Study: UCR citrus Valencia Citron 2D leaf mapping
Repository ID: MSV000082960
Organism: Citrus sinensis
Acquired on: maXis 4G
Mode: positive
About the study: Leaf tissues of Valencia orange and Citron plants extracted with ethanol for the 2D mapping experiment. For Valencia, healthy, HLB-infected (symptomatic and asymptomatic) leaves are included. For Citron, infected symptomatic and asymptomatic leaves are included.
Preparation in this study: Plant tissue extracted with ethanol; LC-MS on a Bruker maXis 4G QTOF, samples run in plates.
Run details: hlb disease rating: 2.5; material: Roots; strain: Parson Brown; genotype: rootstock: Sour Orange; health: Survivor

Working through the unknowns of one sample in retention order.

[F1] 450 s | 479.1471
vs (above 60% of base peak): 251.0688 [C14H12NaO3+]
s (25-60%): 269.0804
m (5-25%): 229.0895 251.0333 252.0714 275.0723 [C18H11O3+] 380.1100
w (below 5%): 105.0354 122.0594 171.0806 175.0380 187.0381 196.1163 219.1635 243.2981 255.1375 266.0740 270.0818 273.0624 286.9778 320.8332 323.1812 335.2583 355.1441 371.1083 390.7408 402.0767 413.1794 417.2285 419.1130 430.6650 433.0960 435.1729 438.2151 448.1140 476.3028
Interpretation: Composition C28H24NaO6+; not identified further. A better scan would help confirm this. Confidence 0.97.

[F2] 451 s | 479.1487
vs (above 60% of base peak): 251.0690
s (25-60%): 269.0806
m (5-25%): 252.0726 266.0719 270.0815 282.0888 335.2630 371.1038 [C25H16NaO2+] 380.1126
w (below 5%): 118.0651 135.0458 189.0595 199.1074 229.0923 230.0955 232.9319 241.1082 251.1647 264.0894 265.0833 275.0722 303.0613 323.0601 350.9440 359.3603 364.1560 372.1093 408.8661 432.9813 444.2532 446.7375 457.1130 458.3796 461.2206 476.1478 479.1521 [C28H24NaO6+ (precursor)]
Interpretation: Composition C28H24NaO6+; not identified further. A better scan would help confirm this. Confidence 0.97.

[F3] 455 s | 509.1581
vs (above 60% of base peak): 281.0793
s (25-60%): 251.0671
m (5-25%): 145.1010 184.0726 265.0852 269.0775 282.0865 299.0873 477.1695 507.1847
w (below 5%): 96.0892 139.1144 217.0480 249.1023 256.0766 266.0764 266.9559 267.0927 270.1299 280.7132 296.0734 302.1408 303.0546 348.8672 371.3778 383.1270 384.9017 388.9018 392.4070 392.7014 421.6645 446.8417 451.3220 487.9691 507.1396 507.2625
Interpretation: Likely metal adduct ion. Confidence 0.55.

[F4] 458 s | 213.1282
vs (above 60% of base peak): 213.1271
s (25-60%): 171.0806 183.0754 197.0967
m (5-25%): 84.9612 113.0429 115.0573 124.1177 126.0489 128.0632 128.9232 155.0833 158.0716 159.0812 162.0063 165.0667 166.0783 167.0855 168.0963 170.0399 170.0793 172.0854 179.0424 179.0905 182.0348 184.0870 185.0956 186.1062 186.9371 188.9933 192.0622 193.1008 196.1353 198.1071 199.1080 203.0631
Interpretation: Ion formula probably C15H17O+.

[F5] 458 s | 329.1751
vs (above 60% of base peak): 217.0522 [C12H9O4+] 273.1133 [C16H17O4+ (C4H8 lost)] 329.1734 [C20H25O4+ (precursor)]
s (25-60%): 189.0576 327.1591
m (5-25%): 95.0156 122.1028 123.0444 [C7H7O2+] 130.0488 132.9624 133.0669 133.1005 [C10H13+] 139.9648 159.0452 [C10H7O2+] 177.0387 181.0724 183.0819 [C13H11O+] 187.0385 [C11H7O3+] 196.0922 199.0779 [C13H11O2+] 213.0553 [C13H9O3+] 229.0597 240.0755 245.1228 254.0949 254.1632 255.0490 271.1018 272.9713 285.1124 [C17H17O4+ (C3H8 lost)] 288.0878 290.0929 297.0998 305.0830 310.1819 318.1082
Interpretation: Likely formula C20H24O4 ([M+H]+, ion C20H25O4+). Confidence 0.83.
Chance of each structure for C20H24O4 [M+H]+: CC(C)=CCc1c(O)c(CC=C(C)C)c2oc(C)cc(=O)c2c1O 14%; COc1c(CC=C(C)C)c(CC=C(C)C)c2ccc(=O)oc2c1O 5%; not listed 81%

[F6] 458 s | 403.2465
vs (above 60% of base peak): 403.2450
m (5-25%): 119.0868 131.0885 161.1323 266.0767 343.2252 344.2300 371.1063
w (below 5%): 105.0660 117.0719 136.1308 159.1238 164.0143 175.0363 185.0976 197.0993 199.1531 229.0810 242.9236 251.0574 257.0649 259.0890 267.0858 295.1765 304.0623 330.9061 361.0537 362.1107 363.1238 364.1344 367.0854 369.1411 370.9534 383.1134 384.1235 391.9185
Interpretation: Ion formula probably C22H36NaO5+. A better scan would help confirm this.

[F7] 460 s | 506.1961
vs (above 60% of base peak): 265.0839 [C15H14NaO3+] 506.1949 [C30H29NNaO5+ (precursor)]
s (25-60%): 503.2791
m (5-25%): 251.0657 264.0981 266.0853 281.0794 299.0882 [C15H16NaO5+] 504.2801
w (below 5%): 189.0588 203.1815 208.1125 229.0899 259.0942 266.1562 282.1017 283.0903 376.3062 392.0023 485.1588 503.1765 504.2272
Interpretation: Ion formula probably C30H29NNaO5+. Another ion of the same compound would help confirm this. Confidence 0.57.

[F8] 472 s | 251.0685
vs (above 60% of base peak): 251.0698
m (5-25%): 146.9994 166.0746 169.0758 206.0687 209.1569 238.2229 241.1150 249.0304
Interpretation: Composition C14H12NaO3+; not identified further. Another ion of the same compound would help confirm this.
